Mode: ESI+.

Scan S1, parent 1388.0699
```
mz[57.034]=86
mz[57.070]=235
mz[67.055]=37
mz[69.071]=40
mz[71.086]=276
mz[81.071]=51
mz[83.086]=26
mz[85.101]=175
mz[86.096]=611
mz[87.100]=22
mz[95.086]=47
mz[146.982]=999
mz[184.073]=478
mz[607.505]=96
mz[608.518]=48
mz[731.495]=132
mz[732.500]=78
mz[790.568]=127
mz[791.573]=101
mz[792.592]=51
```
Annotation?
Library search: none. No confident formula. Low-mass fragments fit 86.096 C5H12N+, 85.101 C6H13+, 81.071 C6H9+, 71.086 C5H11+, 57.070 C4H9+, 57.034 C3H5O+. RT = 5.9 min

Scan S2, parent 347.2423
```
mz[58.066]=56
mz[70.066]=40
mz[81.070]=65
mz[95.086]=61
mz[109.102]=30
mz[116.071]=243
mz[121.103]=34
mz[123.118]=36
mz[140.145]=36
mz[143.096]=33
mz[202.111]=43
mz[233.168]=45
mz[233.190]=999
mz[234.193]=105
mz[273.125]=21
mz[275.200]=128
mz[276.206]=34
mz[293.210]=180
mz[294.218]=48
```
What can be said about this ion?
Ion formula probably C18H35O6+. Class: Fatty Acyls. RT = 3.6 min.
Candidates for C18H34O6 [M+H]+, with the chance of each: Phloionic acid, O=C(O)CCCCCCCC(O)C(O)CCCCCCCC(=O)O 0.40; something else 0.60
Assigned peaks: 81.070 C6H9+; 95.086 C7H11+; 233.190 C16H25O+; 275.200 C18H27O2+ loss of H8O4; 293.210 C18H29O3+ loss of 3 H2O

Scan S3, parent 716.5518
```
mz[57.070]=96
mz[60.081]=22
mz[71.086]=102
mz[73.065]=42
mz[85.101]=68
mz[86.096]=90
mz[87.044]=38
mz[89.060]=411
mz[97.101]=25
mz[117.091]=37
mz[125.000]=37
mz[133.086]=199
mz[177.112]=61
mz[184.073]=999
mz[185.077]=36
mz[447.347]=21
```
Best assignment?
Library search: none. No confident formula. Low-mass fragments fit 133.086 C6H13O3+, 89.060 C4H9O2+, 86.096 C5H12N+, 85.101 C6H13+, 71.086 C5H11+, 57.070 C4H9+. RT = 5.6 min

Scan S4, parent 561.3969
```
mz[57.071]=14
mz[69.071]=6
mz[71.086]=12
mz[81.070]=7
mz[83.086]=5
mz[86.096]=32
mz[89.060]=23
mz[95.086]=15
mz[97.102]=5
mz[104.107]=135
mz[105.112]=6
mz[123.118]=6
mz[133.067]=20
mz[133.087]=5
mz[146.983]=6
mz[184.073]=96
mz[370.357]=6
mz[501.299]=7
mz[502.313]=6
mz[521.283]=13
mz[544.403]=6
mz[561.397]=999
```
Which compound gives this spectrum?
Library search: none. No confident formula. Low-mass fragments fit 104.107 C5H14NO+, 95.086 C7H11+, 89.060 C4H9O2+, 86.096 C5H12N+, 71.086 C5H11+, 57.071 C4H9+. RT = 5.4 min

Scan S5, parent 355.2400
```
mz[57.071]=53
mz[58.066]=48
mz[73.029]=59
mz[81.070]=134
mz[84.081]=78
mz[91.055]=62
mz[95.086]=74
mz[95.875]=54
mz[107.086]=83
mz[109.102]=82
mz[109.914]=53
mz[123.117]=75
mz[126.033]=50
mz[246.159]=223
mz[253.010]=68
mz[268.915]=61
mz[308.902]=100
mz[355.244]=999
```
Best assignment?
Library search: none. No confident formula. Low-mass fragments fit 123.117 C9H15+, 109.102 C8H13+, 107.086 C8H11+, 95.086 C7H11+, 91.055 C7H7+, 84.081 C5H10N+, 81.070 C6H9+, 73.029 C3H5O2+, 58.066 C3H8N+, 57.071 C4H9+. RT = 4.0 min

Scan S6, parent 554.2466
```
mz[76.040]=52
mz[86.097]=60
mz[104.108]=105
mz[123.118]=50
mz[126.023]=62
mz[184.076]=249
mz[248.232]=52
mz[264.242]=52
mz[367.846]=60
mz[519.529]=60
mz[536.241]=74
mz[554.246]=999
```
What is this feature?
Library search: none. No confident formula. Low-mass fragments fit 104.108 C5H14NO+, 86.097 C5H12N+, 76.040 C2H6NO2+. RT = 3.6 min

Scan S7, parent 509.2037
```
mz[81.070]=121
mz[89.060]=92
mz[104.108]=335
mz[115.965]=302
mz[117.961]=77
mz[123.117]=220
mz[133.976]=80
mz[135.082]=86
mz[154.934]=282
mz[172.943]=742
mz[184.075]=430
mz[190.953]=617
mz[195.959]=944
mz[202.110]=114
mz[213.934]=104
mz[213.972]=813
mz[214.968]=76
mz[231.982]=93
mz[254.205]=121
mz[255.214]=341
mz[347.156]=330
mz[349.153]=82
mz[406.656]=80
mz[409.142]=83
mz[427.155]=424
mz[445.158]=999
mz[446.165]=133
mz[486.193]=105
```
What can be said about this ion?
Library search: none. No confident formula. Low-mass fragments fit 123.117 C9H15+, 104.108 C5H14NO+, 89.060 C4H9O2+, 81.070 C6H9+. RT = 3.9 min

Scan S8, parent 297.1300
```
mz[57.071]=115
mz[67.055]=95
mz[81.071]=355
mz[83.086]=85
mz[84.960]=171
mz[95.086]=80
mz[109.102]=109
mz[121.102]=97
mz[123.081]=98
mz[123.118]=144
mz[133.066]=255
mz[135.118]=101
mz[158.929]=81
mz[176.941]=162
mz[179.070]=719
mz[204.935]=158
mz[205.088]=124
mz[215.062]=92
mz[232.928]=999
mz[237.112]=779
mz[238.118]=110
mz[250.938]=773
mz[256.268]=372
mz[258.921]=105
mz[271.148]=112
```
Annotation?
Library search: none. No confident formula. Low-mass fragments fit 135.118 C10H15+, 123.081 C8H11O+, 121.102 C9H13+, 95.086 C7H11+, 83.086 C6H11+, 81.071 C6H9+, 67.055 C5H7+, 57.071 C4H9+. RT = 3.6 min

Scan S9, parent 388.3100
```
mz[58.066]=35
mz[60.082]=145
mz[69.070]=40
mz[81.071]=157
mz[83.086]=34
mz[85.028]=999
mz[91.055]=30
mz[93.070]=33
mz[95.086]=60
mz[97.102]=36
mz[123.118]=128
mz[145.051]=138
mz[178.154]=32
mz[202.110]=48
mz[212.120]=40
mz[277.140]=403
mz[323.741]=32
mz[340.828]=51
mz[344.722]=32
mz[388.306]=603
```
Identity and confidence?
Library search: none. No confident formula. Low-mass fragments fit 95.086 C7H11+, 85.028 C4H5O2+, 81.071 C6H9+, 60.082 C3H10N+. RT = 4.4 min

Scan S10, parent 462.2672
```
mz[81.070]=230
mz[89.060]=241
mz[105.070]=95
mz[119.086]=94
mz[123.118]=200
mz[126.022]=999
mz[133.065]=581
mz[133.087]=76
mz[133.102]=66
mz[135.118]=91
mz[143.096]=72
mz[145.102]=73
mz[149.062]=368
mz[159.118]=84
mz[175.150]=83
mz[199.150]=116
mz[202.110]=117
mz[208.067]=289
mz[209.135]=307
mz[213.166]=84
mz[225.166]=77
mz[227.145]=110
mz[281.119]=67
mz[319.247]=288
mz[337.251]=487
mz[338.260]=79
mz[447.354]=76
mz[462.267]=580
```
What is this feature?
Ion formula probably C26H40NO4S+. RT = 3.6 min.
Assigned peaks: 81.070 C6H9+; 105.070 C8H9+; 119.086 C9H11+; 126.022 C2H8NO3S+; 133.065 C9H9O+; 159.118 C12H15+; 175.150 C10H23S+; 209.135 C13H21S+; 213.166 C13H25S+; 225.166 C14H25S+; 227.145 C13H23OS+; 281.119 C15H21O3S+; 337.251 C24H33O+; 462.267 C26H40NO4S+ precursor

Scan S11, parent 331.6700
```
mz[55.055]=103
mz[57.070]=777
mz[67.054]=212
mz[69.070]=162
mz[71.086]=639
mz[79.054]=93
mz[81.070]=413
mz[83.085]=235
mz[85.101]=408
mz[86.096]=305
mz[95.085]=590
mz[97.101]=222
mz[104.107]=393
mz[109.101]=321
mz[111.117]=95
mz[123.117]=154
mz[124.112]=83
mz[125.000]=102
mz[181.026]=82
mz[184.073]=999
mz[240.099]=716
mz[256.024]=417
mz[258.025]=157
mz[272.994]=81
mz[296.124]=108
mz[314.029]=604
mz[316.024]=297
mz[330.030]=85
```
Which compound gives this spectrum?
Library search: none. No confident formula. Low-mass fragments fit 124.112 C8H14N+, 123.117 C9H15+, 111.117 C8H15+, 109.101 C8H13+, 104.107 C5H14NO+, 97.101 C7H13+, 95.085 C7H11+, 86.096 C5H12N+, 85.101 C6H13+, 83.085 C6H11+, 81.070 C6H9+, 79.054 C6H7+, 71.086 C5H11+, 69.070 C5H9+, 67.054 C5H7+, 57.070 C4H9+, 55.055 C4H7+. RT = 5.4 min

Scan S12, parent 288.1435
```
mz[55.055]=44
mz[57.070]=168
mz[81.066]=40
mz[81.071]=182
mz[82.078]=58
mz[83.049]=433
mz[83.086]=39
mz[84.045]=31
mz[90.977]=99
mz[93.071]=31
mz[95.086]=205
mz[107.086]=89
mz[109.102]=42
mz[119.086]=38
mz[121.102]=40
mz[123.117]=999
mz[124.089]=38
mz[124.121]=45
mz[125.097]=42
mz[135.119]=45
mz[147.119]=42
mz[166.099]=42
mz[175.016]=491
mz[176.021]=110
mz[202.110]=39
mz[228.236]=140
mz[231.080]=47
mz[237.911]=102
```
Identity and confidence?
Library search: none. No confident formula. Low-mass fragments fit 123.117 C9H15+, 107.086 C8H11+, 95.086 C7H11+, 83.049 C5H7O+, 81.071 C6H9+, 57.070 C4H9+. RT = 4.0 min

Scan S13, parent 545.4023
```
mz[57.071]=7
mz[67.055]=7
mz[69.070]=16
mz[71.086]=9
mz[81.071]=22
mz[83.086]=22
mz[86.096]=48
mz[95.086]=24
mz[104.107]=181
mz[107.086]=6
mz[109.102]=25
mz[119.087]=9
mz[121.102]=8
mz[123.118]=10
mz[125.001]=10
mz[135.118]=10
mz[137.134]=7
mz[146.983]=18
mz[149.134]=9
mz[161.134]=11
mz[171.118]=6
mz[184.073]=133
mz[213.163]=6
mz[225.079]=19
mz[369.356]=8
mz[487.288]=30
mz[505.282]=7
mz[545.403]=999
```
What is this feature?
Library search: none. No confident formula. Low-mass fragments fit 104.107 C5H14NO+, 95.086 C7H11+, 86.096 C5H12N+, 83.086 C6H11+, 81.071 C6H9+, 71.086 C5H11+, 69.070 C5H9+. RT = 5.6 min

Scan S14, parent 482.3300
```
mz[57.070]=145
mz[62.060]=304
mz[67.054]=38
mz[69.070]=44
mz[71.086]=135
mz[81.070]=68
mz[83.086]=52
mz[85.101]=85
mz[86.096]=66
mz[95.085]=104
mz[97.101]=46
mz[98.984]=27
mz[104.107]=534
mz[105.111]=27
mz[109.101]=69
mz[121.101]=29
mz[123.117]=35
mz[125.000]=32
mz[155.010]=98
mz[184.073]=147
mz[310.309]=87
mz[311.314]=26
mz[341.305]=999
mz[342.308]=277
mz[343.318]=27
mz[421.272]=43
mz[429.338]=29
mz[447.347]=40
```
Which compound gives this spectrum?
Ion formula probably C27H48NO4S+. This spectrum alone may not be enough to confirm it. RT = 5.3 min.
Assigned peaks: 57.070 C4H9+; 62.060 C2H8NO+; 69.070 C5H9+; 71.086 C5H11+; 81.070 C6H9+; 83.086 C6H11+; 85.101 C6H13+; 86.096 C5H12N+; 95.085 C7H11+; 97.101 C7H13+; 104.107 C5H14NO+; 109.101 C8H13+; 184.073 C9H12O4+•; 310.309 C20H40NO+; 341.305 C21H41O3+

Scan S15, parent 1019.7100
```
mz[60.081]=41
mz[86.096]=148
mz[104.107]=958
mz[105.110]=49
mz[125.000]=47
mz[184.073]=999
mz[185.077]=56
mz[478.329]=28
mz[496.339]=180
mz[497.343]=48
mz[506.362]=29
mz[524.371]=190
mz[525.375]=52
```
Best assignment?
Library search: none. No confident formula. Low-mass fragments fit 104.107 C5H14NO+, 86.096 C5H12N+. RT = 5.3 min

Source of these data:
Organism: Homo sapiens
Acquired on: Q Exactive
Study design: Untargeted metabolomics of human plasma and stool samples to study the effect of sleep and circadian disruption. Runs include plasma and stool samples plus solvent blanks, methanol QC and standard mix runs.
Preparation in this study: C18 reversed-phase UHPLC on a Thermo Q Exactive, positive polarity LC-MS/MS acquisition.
Method: C18 RP-UHPLC, positive mode, Q Exactive
Material: blood plasma
Dataset: ONR HumanStudy
Tags: Sleep
Accession: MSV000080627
